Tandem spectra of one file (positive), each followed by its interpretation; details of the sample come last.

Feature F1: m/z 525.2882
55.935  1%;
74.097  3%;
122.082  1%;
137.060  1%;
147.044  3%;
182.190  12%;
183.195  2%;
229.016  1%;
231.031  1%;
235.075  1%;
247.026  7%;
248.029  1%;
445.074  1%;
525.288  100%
Composition C22H46NaO12+; not identified further. Another ion of the same compound would help confirm this. tR 154 s.

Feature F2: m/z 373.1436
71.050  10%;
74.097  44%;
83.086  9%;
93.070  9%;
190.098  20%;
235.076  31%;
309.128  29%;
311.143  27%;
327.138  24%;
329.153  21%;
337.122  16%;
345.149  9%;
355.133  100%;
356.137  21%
Precursor loses H2O to 355.133, CH2O2 to 327.138, CH2O2 + H2O to 309.128. By mass alone: 93.070 C7H9+, 83.086 C6H11+, 74.097 C4H12N+, 71.050 C4H7O+. tR 154 s.

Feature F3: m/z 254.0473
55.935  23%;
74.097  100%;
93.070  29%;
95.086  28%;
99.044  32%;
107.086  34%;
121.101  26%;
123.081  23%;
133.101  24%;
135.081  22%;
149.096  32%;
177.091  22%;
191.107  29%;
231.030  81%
By mass alone: 107.086 C8H11+, 99.044 C5H7O2+, 95.086 C7H11+, 93.070 C7H9+. tR 137 s.

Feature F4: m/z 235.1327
105.070  70% <C8H9+>;
107.086  77% <C8H11+>;
119.086  74% <C9H11+>;
131.086  69%;
133.101  67%;
135.080  77%;
145.101  69%;
147.080  66%;
149.096  85%;
161.096  70% <C11H13O+ (loss of C3H6O2)>;
175.112  75% <C12H15O+ (loss of C2H4O2)>;
177.091  98% <C11H13O2+ (loss of C3H6O)>;
191.106  100% <C12H15O2+ (loss of C2H4O)>;
219.101  73% <C13H15O3+ (loss of CH4)>
Likely formula C14H18O3 ([M+H]+, ion C14H19O3+). tR 148 s.

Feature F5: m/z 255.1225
55.935  21%;
74.097  100%;
81.070  16% <C6H9+>;
93.070  15% <C7H9+>;
95.086  19% <C7H11+>;
99.044  19% <C5H7O2+>;
107.086  20% <C8H11+>;
109.065  15% <C7H9O+>;
119.086  15% <C9H11+>;
121.101  18%;
123.081  15%;
149.096  17%;
177.091  15% <C11H13O2+ (loss of C2H6O3)>;
191.107  17% <C12H15O2+ (loss of CH2O2 + H2O)>
Likely formula C13H18O5 ([M+H]+, ion C13H19O5+). tR 137 s.

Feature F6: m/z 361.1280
68.998  24% <C3HO2+>;
74.097  100%;
137.060  77% <C8H9O2+>;
155.034  62% <C7H7O4+>;
163.075  33% <C10H11O2+>;
167.034  33% <C8H7O4+>;
175.076  26% <C11H11O2+>;
181.049  35% <C9H9O4+>;
189.091  58% <C12H13O2+>;
190.099  34% <C12H14O2+•>;
195.081  24% <C14H11O+>;
201.091  23% <C13H13O2+>;
227.106  32% <C15H15O2+>;
343.117  23%
Likely formula C19H20O7 ([M+H]+, ion C19H21O7+). tR 145 s.

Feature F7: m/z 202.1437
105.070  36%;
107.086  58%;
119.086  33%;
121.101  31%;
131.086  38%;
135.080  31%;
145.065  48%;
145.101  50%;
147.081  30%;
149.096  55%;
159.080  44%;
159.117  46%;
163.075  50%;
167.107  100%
Composition C10H20NO3+; not identified further. tR 150 s.

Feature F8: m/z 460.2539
74.097  35% <C4H12N+>;
81.070  20% <C6H9+>;
84.081  16% <C5H10N+>;
99.044  17% <C5H7O2+>;
102.092  17% <C5H12NO+>;
115.039  13% <C5H7O3+>;
120.056  12%;
123.117  38% <C9H15+>;
159.065  32% <C7H11O4+>;
189.075  11% <C8H13O5+>;
216.123  100% <C10H18NO4+>;
217.126  11%;
246.133  37% <C11H20NO5+>;
460.254  10% <C22H38NO9+ precursor>
Likely formula C22H37NO9 ([M+H]+, ion C22H38NO9+). tR 149 s.
Possible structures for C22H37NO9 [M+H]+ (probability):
  0.20 COC(=O)CCC(=O)OC1CC(C)(C)N(CCOC(=O)CCC(=O)OCCO)C(C)(C)C1 (in silico)
  0.80 other

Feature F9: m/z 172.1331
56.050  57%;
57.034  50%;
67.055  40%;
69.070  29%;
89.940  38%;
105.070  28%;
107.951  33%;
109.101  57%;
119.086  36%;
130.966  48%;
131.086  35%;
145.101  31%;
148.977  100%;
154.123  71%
Likely formula C9H17NO2 ([M+H]+, ion C9H18NO2+). tR 134 s.

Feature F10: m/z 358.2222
57.071  9% <C4H9+>;
59.050  5% <C3H7O+>;
69.034  4%;
74.097  100% <C4H12N+>;
75.100  5%;
83.050  10% <C5H7O+>;
85.065  5% <C5H9O+>;
120.056  29%;
137.060  12% <C8H9O2+>;
163.075  4%;
175.075  4%;
189.091  5% <C12H13O2+>;
204.113  35%;
205.117  4%
Tentative composition C18H32NO6+. tR 151 s.

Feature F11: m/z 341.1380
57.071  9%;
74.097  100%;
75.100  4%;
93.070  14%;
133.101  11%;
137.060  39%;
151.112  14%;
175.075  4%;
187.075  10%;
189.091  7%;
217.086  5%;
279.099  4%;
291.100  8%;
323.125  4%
Composition C20H21O5+; not identified further. Some main peaks are unassigned, so the spectrum may be mixed. tR 139 s.

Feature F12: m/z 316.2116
57.071  10% <C4H9+>;
74.097  100%;
81.070  6% <C6H9+>;
95.086  7% <C7H11+>;
99.044  8% <C5H7O2+>;
107.086  7% <C8H11+>;
109.101  7% <C8H13+>;
120.056  63%;
121.101  8%;
147.080  7%;
149.096  27%;
154.123  9% <C9H16NO+>;
161.096  7% <C11H13O+>;
199.112  7% <C14H15O+>
Tentative composition C16H30NO5+. tR 148 s.

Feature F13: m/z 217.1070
55.055  20% <C4H7+>;
83.050  30% <C5H7O+>;
101.060  20% <C5H9O2+>;
105.070  21% <C8H9+>;
111.044  77% <C6H7O2+>;
131.086  42%;
145.101  28%;
155.070  100% <C8H11O3+ (loss of C2H6O2)>;
159.081  19%;
159.117  41%;
173.081  66% <C8H13O4+ (loss of C2H4O)>;
173.097  19%;
173.132  20%;
217.107  30% <C10H17O5+ precursor>
Tentative composition C10H17O5+. tR 146 s.

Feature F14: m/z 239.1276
93.070  70% <C7H9+>;
99.044  77% <C5H7O2+>;
107.086  85% <C8H11+>;
109.065  64% <C7H9O+>;
119.086  60% <C9H11+>;
123.081  58%;
133.101  69%;
135.080  94%;
149.096  66%;
175.112  57% <C12H15O+ (loss of CH2O2 + H2O)>;
177.091  66% <C11H13O2+ (loss of C2H6O2)>;
179.107  62% <C11H15O2+ (loss of C2H4O2)>;
223.060  56%;
235.075  100%
Composition C13H19O4+; not identified further. tR 141 s.

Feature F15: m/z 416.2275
57.071  14% <C4H9+>;
73.065  8% <C4H9O+>;
74.097  100% <C4H12N+>;
81.070  14% <C6H9+>;
84.081  7% <C5H10N+>;
89.060  18% <C4H9O2+>;
102.092  7% <C5H12NO+>;
120.056  9%;
123.117  22% <C9H15+>;
145.050  23% <C6H9O4+>;
202.107  74% <C9H16NO4+>;
203.111  9%;
216.123  9% <C10H18NO4+>;
416.227  11% <C20H34NO8+ precursor>
Tentative composition C20H34NO8+. tR 146 s.

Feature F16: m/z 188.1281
83.086  38% <C6H11+>;
97.101  53% <C7H13+ (loss of C2H5NO3)>;
105.070  38% <C8H9+ (loss of CH9NO3)>;
107.086  84% <C8H11+ (loss of CH7NO3)>;
117.070  33% <C9H9+ (loss of H9NO3)>;
119.086  34%;
125.096  59% <C8H13O+ (loss of CH5NO2)>;
131.086  39%;
135.080  55%;
142.123  32% <C8H16NO+ (loss of CH2O2)>;
145.065  44%;
145.101  57%;
149.096  75%;
170.117  100% <C9H16NO2+ (loss of H2O)>
Likely formula C9H17NO3 ([M+H]+, ion C9H18NO3+). tR 137 s.
Possible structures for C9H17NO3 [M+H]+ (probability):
  0.20 8-amino-7-oxononanoic acid, CC(N)C(=O)CCCCCC(=O)O
  0.10 9-amino-9-oxononanoic acid, NC(=O)CCCCCCCC(=O)O
  0.03 9-amino-8-oxononanoic acid, NCC(=O)CCCCCCC(=O)O
  0.67 other

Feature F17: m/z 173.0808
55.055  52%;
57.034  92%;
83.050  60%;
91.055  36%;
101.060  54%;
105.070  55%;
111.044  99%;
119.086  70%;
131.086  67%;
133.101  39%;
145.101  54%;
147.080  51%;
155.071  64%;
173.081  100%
Likely formula C8H12O4 ([M+H]+, ion C8H13O4+). tR 148 s.

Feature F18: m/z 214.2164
56.050  12% <C3H6N+>;
67.055  8% <C5H7+>;
81.070  8% <C6H9+>;
95.086  8% <C7H11+>;
109.101  19% <C8H13+>;
119.086  8%;
137.096  10%;
154.123  79%;
155.126  9%;
156.175  100% <C10H22N+ (loss of C3H6O)>;
157.178  12%;
171.117  9%;
172.133  20%;
214.216  15% <C13H28NO+ precursor>
Tentative composition C13H28NO+. tR 140 s.

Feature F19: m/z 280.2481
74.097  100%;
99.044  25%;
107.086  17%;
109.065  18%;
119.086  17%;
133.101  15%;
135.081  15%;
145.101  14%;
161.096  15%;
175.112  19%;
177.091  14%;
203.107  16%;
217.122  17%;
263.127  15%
Tentative composition C14H34NO4+. The call may need more than this one scan. tR 150 s.

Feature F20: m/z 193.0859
91.055  28% <C7H7+>;
93.070  65% <C7H9+>;
105.070  36% <C8H9+ (loss of C3H4O3)>;
107.086  81% <C8H11+ (loss of C3H2O3)>;
119.086  54% <C9H11+ (loss of C2H2O3)>;
133.101  31%;
135.080  49%;
135.117  100%;
141.970  26%;
147.080  49%;
149.096  44%;
154.123  73%;
178.026  27%;
193.085  40% <C11H13O3+ precursor>
Composition C11H13O3+; not identified further. tR 144 s.

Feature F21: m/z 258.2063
57.071  10% <C4H9+>;
74.097  100% <C4H12N+>;
81.070  6% <C6H9+>;
119.086  8% <C9H11+>;
120.057  7%;
140.107  10% <C8H14NO+>;
159.080  7%;
161.096  6%;
173.096  8%;
187.112  6%;
201.091  7%;
201.127  9%;
215.106  10%;
235.075  6%
Likely formula C14H27NO3 ([M+H]+, ion C14H28NO3+). tR 147 s.
Possible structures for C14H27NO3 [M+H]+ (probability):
  0.09 CCCCCC(O)C1(O)CCC(=O)N1CC(C)C (in silico)
  0.07 10-(butylamino)-10-oxodecanoic acid, CCCCNC(=O)CCCCCCCCC(=O)O
  0.84 other

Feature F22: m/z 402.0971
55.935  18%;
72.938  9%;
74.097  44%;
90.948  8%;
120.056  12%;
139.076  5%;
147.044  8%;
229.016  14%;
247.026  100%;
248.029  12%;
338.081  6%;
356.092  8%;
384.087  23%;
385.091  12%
Reads as iron adduct ion (FeC16H26O8+). tR 153 s.

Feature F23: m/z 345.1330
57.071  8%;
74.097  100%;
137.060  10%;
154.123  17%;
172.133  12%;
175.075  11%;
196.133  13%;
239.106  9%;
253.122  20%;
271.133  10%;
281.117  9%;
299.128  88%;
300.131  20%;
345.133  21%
Likely formula C19H20O6 ([M+H]+, ion C19H21O6+). Some main peaks are unassigned, so the spectrum may be mixed. tR 142 s.

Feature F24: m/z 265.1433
99.044  91% <C5H7O2+>;
109.065  72% <C7H9O+>;
119.086  74% <C9H11+>;
131.086  67%;
133.101  71%;
145.101  73%;
149.096  70%;
159.117  67%;
161.096  100% <C11H13O+>;
175.112  70% <C12H15O+ (loss of C3H6O3)>;
203.106  74% <C13H15O2+ (loss of C2H6O2)>;
207.101  72%;
227.000  83%;
245.009  72%
Likely formula C15H20O4 ([M+H]+, ion C15H21O4+). tR 140 s.
Possible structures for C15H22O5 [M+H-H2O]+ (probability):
  0.15 artemisinin, CC1CCC2C(C)C(=O)OC3OC4(C)CCC1C32OO4
  0.85 other

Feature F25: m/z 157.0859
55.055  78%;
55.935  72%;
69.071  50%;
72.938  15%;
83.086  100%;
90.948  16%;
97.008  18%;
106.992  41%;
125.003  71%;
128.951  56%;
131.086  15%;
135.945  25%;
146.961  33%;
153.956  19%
Likely formula C8H12O3 ([M+H]+, ion C8H13O3+). Some main peaks are unassigned, so the spectrum may be mixed. tR 154 s.

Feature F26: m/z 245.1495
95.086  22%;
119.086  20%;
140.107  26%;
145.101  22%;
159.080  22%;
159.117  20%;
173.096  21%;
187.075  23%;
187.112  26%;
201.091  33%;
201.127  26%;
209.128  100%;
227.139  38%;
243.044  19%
Tentative composition C11H21N2O4+. tR 150 s.

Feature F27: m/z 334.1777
57.071  2%;
67.055  2%;
74.097  9% <C4H12N+>;
80.027  4%;
81.070  11% <C6H9+>;
95.086  2%;
115.039  5% <C5H7O3+>;
120.058  100% <C5H11ClN+>;
121.061  6%;
122.055  33%;
123.081  2%;
123.117  24% <C9H15+>;
124.120  2%;
146.073  3%
Likely formula C16H28ClNO4 ([M+H]+, ion C16H29ClNO4+). This scan alone may not settle the call. tR 135 s.

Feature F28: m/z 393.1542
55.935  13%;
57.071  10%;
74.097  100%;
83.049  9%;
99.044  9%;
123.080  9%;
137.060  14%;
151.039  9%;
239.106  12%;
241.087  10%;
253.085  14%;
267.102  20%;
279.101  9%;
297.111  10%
Likely formula C20H24O8 ([M+H]+, ion C20H25O8+). Some main peaks are unassigned, so the spectrum may be mixed. tR 135 s.

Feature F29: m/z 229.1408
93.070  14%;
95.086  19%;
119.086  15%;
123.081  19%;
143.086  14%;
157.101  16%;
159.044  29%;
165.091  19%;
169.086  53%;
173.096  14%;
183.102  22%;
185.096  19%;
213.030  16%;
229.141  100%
Tentative composition C10H22NaO4+. Another ion of the same compound would help confirm this. Some main peaks are unassigned, so the spectrum may be mixed. tR 141 s.

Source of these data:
Source given for the study: environmental samples
Mass spectrometer: Q Exactive HF
Preparation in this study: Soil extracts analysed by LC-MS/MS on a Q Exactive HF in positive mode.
Setting: forest
Method: positive mode LC-MS/MS, Q Exactive HF
Material: forest soil
Title: Tuebingen Forest Soil Meta-Metabolome
